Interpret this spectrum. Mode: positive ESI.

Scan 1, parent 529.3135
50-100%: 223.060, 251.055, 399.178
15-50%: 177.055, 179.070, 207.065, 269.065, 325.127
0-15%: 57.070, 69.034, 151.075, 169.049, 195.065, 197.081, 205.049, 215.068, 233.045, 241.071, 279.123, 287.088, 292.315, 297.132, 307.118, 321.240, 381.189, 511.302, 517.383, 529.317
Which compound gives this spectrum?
Tentative composition C29H46NaO7+. This ion alone may not settle the call. RT = 8.2 min

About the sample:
Source given for the study: environmental samples
Mass spectrometer: Q Exactive
Preparation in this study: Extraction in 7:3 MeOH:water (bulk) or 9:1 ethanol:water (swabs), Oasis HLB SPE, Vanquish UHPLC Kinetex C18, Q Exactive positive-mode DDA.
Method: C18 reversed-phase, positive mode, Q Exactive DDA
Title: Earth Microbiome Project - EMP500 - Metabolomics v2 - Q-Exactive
